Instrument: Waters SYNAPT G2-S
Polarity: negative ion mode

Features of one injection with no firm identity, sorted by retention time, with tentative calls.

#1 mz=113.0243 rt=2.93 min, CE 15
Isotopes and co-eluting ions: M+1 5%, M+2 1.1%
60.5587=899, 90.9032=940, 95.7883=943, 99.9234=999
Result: Best ion formula, uncertain: C5H5O3-. A better scan would help confirm this. Much of the strong signal is not assigned to this ion.

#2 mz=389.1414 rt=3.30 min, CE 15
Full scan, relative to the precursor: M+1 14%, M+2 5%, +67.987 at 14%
93.0344=66 C6H5O-, 96.9710=53, 113.0244=84 C5H5O3-, 135.0077=45, 145.1251=60, 152.0144=51,
159.0300=57 C6H7O5-, 164.0359=53, 187.0069=45, 192.0781=57, 194.0431=66, 202.0609=57,
214.0614=43, 215.0681=152, 217.0891=306 C13H13O3-, 219.9926=53, 263.0485=92, 271.1339=60,
279.0192=43, 286.8000=57, 321.1540=999, 322.1580=167
Result: Best ion formula, uncertain: C15H26NaO10-. Another ion of the same compound would help confirm this. Estimated probability 0.76.

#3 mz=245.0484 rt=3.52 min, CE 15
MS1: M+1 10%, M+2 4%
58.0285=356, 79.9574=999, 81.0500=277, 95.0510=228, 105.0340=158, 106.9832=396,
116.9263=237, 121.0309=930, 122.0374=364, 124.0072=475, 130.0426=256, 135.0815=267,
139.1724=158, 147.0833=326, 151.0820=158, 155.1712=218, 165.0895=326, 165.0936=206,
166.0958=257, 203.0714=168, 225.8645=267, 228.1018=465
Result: Likely formula C10H14O5S ([M-H]-, ion C10H13O5S-). Much of the strong signal is not assigned to this ion.

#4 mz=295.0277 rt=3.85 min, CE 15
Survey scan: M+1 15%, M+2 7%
143.0500=87 C10H7O-, 156.0581=82, 169.0661=885 C12H9O-, 170.0715=263, 171.0815=999 C12H11O-, 172.0851=132,
215.0713=575 C13H11O3-, 216.0750=67, 295.0266=44 precursor
Result: Tentatively Desmethylnaproxen-6-O-sulfate, CC(C(=O)O)c1ccc2cc(OS(=O)(=O)O)ccc2c1 (C13H12O6S, [M-H]-). Estimated probability 0.50.
Chance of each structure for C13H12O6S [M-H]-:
- Desmethylnaproxen-6-O-sulfate, CC(C(=O)O)c1ccc2cc(OS(=O)(=O)O)ccc2c1: 50%
- none of these: 50%

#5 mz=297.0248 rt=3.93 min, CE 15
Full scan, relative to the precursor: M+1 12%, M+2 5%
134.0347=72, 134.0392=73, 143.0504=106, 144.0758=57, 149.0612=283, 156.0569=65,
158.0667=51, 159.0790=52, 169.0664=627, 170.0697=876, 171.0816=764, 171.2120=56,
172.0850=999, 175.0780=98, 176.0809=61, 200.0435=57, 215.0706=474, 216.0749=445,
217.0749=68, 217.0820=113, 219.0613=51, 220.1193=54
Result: Best ion formula, uncertain: C13H11O6S-. The selected precursor is its M+2 isotope peak.

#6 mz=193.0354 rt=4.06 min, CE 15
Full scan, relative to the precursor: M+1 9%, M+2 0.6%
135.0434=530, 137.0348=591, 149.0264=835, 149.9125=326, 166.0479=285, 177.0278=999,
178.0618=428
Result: Best ion formula, uncertain: C6H9O7-. A better scan would help confirm this. Much of the strong signal is not assigned to this ion.

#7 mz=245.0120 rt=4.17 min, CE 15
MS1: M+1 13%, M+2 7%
92.0266=373, 93.0351=112 C6H5O-, 94.0399=45, 102.8681=56, 125.0130=36, 137.0242=282 C7H5O3-,
138.0290=72, 157.1609=32, 158.9092=32, 163.0404=49 C9H7O3-, 165.0554=999 C9H9O3-, 166.0574=110,
173.0618=31, 196.8979=42, 200.8727=37, 245.0126=63 precursor
Result: Tentatively ethyl 4-hydroxybenzoate sulfate, CCOC(=O)c1ccc(OS(=O)(=O)O)cc1 (C9H10O6S, [M-H]-). A better scan would help confirm this. Estimated probability 0.70.
Chance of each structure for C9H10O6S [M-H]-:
- ethyl 4-hydroxybenzoate sulfate, CCOC(=O)c1ccc(OS(=O)(=O)O)cc1: 70%
- none of these: 30%

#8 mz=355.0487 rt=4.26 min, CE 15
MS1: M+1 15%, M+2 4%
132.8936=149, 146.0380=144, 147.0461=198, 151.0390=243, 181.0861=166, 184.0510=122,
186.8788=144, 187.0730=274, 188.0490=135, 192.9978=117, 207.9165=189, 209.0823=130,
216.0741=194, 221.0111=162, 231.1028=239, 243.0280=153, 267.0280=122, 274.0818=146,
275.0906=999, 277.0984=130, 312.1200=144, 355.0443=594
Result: Mass differences fit SO3 to 275.0906, C6H10O5 to 192.9978. No confident formula. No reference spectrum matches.

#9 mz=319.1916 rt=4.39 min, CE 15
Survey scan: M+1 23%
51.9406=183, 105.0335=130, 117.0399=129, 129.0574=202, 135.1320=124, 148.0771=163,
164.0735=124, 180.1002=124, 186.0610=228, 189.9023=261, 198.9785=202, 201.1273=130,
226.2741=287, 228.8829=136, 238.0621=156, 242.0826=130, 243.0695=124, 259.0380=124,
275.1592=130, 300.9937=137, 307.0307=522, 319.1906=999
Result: Best ion formula, uncertain: C19H27O4-. A better scan would help confirm this. Much of the strong signal is not assigned to this ion.

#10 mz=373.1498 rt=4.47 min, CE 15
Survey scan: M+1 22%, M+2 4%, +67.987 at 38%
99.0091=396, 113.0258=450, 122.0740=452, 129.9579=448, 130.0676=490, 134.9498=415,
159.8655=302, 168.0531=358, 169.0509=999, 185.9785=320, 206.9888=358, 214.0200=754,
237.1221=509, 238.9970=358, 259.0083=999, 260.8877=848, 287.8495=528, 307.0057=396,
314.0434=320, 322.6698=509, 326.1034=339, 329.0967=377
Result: Best ion formula, uncertain: C17H25O9-. A better scan would help confirm this. Much of the strong signal is not assigned to this ion.

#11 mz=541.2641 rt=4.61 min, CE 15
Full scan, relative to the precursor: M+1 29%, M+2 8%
109.0302=65 C6H5O2-, 142.9463=88, 174.9570=68, 200.8773=65, 210.0444=80, 254.8106=118,
254.9603=103, 267.2632=103, 289.2194=85 C19H29O2-, 305.9701=73, 333.2060=999 C20H29O4-, 334.2104=333,
410.7736=85, 449.1349=88, 459.2876=70, 470.6714=113, 476.2199=88, 495.2205=123 C25H35O10-,
496.0581=68, 499.1234=75, 528.0103=83, 541.2595=153 precursor
Result: Best ion formula, uncertain: C27H41O11-. Estimated probability 0.67.
Chance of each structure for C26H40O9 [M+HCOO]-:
- Paniculoside II, C=C1C2CC(O)C3C4(C)CCCC(C)(C(=O)OC5OC(CO)C(O)C(O)C5O)C4CCC3(C2)C1O: 12%
- none of these: 88%

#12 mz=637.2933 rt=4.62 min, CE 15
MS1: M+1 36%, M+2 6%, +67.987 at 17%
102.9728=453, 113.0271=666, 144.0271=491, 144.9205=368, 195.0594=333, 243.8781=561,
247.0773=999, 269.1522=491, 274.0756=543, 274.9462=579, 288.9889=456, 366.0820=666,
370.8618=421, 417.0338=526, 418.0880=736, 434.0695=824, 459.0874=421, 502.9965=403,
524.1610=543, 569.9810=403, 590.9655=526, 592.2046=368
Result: The ion is C29H46N2NaO12-. Another ion of the same compound would help confirm this. Much of the strong signal is not assigned to this ion.

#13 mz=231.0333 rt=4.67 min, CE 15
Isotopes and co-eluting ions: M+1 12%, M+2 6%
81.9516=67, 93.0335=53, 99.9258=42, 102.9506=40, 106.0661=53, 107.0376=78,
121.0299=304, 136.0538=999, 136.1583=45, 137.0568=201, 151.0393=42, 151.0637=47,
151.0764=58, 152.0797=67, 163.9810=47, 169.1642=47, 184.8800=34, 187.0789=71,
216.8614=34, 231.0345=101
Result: Candidate ion formulas, none certain: C9H11O5S- 0.55. The first would be C9H12O5S as [M-H]-. Under C9H11O5S-: fragment formulas: 151.0764 C9H11O2-, 151.0393 C8H7O3-, 121.0299 C7H5O2-, 93.0335 C6H5O-. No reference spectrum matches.

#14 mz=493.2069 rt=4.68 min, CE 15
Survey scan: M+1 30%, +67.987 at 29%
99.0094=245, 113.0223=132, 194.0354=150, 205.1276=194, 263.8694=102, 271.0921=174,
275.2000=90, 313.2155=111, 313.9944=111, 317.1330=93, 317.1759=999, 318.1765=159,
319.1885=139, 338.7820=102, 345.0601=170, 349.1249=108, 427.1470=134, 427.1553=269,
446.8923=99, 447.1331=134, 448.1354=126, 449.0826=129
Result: Best ion formula, uncertain: C25H33O10-. Much of the strong signal is not assigned to this ion.

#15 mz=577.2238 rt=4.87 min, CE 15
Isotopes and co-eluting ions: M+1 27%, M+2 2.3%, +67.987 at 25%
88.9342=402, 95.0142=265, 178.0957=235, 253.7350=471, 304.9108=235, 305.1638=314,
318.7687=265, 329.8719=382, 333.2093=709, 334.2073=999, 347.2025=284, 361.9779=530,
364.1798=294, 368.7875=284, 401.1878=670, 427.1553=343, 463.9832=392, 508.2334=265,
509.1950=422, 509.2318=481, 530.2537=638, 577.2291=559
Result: No confident formula. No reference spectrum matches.

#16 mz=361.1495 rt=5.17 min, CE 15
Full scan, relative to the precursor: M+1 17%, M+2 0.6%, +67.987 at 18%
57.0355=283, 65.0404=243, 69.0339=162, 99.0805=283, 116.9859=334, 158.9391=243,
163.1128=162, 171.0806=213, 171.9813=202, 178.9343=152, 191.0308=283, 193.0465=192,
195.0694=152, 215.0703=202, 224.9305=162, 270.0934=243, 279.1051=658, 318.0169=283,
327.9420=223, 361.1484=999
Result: No confident formula. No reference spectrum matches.

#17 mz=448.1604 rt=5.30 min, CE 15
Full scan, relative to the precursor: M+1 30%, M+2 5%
113.0235=123 C5H5O3-, 116.9299=30, 146.0375=46, 159.0461=128 C10H7O2-, 160.0468=37, 175.0229=39,
271.1906=189, 272.1284=999 C16H18NO3-, 273.1322=380, 281.3377=31
Result: Best ion formula, uncertain: C22H26NO9-. Estimated probability 0.58.
Chance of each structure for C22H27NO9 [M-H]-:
- O=C(O)C1OC(Oc2ccc3c4c2OC2C(O)CCC5C(C3)NCCC452)C(O)C(O)C1O: 38%
- none of these: 62%

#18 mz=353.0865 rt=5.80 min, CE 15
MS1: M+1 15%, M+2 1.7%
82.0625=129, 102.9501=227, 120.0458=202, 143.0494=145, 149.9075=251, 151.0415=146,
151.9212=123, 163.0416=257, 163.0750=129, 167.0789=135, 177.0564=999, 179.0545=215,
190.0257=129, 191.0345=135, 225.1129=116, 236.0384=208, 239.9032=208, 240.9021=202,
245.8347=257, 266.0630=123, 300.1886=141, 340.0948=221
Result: Best ion formula, uncertain: C16H17O9-. Possibly formed in the source. Much of the strong signal is not assigned to this ion.

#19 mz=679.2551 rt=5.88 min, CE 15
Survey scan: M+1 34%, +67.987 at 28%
116.9294=283, 178.0391=216, 254.9139=455, 291.1220=269, 305.0984=231, 350.0339=425,
371.0715=224, 397.9979=216, 409.0421=231, 438.9072=299, 443.1927=216, 457.2008=239 C29H29O5-,
457.2179=262 C24H34NaO7-, 458.1913=395, 468.9569=246, 542.2698=999, 543.2800=216, 563.2379=828 C25H39O14-,
564.2431=992, 565.2499=313, 575.6992=254, 679.2549=306 precursor
Result: Likely formula C31H46O15 ([M+Na-2H]-, ion C31H44NaO15-). Another ion of the same compound would help confirm this. Estimated probability 0.81.

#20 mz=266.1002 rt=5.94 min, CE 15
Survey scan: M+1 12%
95.0495=448 C6H7O-, 99.0087=766 C4H3O3-, 102.0570=339 C4H8NO2-, 128.0344=716, 141.0908=320, 149.8090=283,
155.1080=339 C9H15O2-, 165.0491=942, 166.0280=452, 175.0746=434 C9H12NaO2-, 188.0758=415, 189.0575=999 C11H9O3-,
193.9182=773, 194.1199=547, 207.0968=509, 219.0998=317, 221.0620=584, 222.8582=302,
223.0961=283 C10H16NaO4-, 226.1495=716, 247.1754=396
Result: Best ion formula, uncertain: C11H17NNaO5-. Another ion of the same compound would help confirm this. Estimated probability 0.63.

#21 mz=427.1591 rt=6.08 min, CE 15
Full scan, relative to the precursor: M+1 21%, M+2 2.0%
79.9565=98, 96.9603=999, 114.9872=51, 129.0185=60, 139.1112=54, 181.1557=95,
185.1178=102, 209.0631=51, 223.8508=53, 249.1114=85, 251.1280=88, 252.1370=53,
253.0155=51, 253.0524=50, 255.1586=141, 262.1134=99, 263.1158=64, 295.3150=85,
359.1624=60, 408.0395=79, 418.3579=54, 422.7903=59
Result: Best ion formula, uncertain: C20H27O10-. A better scan would help confirm this.

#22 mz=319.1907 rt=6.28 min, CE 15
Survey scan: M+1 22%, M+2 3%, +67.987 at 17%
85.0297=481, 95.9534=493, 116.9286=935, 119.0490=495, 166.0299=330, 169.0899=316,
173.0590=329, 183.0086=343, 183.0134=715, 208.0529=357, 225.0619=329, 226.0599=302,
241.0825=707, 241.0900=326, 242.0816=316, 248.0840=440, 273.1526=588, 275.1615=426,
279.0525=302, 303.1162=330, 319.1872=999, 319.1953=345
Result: Best ion formula, uncertain: C19H27O4-. Much of the strong signal is not assigned to this ion.
